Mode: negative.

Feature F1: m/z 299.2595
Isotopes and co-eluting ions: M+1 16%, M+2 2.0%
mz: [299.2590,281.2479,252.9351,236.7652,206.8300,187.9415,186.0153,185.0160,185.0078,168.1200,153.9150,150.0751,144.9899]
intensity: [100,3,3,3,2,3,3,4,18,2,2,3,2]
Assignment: Tentative composition C18H35O3-. RT = 10.8 min Collision energy 35.

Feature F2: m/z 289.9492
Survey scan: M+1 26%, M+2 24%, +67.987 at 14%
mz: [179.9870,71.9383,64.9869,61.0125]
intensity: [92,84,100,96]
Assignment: Reads as inorganic or metal-containing ion. RT = 0.6 min Collision energy 35.

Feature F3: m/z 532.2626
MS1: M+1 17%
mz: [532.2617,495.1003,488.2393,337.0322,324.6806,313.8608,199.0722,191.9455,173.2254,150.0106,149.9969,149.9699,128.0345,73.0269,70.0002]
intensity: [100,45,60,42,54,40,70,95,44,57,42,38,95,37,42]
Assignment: Ion formula C22H38N5O10-; adduct and structure open. A better scan would help confirm this. RT = 5.2 min Collision energy 35.

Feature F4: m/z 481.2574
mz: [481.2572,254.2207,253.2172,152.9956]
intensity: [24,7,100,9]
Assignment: Likely the lipid LPG 16:1 (C22H43O9P, [M-H]-). A better scan would help confirm this. The spectrum may be mixed. RT = 9.7 min Collision energy 35.
Peak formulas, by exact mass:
  481.2572 C22H42O9P- (precursor)
  253.2172 C16H29O2-
  152.9956 C3H6O5P-

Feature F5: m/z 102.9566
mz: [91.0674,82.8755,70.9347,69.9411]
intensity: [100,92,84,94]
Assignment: Reads as inorganic or metal-containing ion. RT = 6.4 min Collision energy 35.

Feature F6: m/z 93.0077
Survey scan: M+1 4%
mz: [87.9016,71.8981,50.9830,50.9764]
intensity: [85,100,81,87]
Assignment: Reads as inorganic or metal-containing ion. RT = 13.9 min Collision energy 35.

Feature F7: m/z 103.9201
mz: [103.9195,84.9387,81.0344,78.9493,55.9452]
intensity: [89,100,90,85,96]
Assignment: Reads as inorganic or metal-containing ion. RT = 0.1 min Collision energy 35.

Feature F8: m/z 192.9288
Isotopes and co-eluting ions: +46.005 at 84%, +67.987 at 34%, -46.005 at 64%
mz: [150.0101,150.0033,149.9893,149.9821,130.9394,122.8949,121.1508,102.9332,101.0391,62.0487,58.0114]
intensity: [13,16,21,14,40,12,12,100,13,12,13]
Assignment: Reads as inorganic or metal-containing ion. RT = 5.5 min Collision energy 35.

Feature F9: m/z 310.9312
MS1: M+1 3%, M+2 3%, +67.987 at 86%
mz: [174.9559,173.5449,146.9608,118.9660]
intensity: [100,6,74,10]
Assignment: Reads as inorganic or metal-containing ion. RT = 12.5 min Collision energy 35.

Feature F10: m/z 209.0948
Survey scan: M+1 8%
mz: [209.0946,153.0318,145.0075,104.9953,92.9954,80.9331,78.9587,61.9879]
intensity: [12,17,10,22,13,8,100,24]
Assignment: Mass differences fit C4H8 to 153.0318. Candidate ion formulas, none certain: C8H18O4P- (score 0.71, explains 43%). If C8H18O4P-: main product ions: 153.0318 C4H10O4P-, 78.9587 O3P-. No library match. RT = 8.8 min Collision energy 35.

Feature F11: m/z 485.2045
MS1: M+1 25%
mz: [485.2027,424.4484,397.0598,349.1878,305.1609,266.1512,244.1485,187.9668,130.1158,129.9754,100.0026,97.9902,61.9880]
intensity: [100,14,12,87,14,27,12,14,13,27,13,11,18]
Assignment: Ion formula C24H29N4O7-; adduct and structure open. Class: Benzene and substituted derivatives. A better scan would help confirm this. RT = 8.2 min Collision energy 35.
Peak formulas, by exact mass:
  485.2027 C24H29N4O7- (precursor)
  349.1878 C17H25N4O4- (C7H4O3 lost)
  266.1512 C13H20N3O3-

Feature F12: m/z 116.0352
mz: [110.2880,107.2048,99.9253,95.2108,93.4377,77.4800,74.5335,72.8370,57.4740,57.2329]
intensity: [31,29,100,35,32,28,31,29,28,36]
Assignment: Tentative composition C4H6NO3-. A better scan would help confirm this. Some main peaks are unassigned, so the spectrum may be mixed. The spectrum may be mixed. RT = 6.7 min Collision energy 35.

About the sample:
Organism or sample type: Vibrio cholerae
MS platform: Thermo Fusion Orbitrap
Sample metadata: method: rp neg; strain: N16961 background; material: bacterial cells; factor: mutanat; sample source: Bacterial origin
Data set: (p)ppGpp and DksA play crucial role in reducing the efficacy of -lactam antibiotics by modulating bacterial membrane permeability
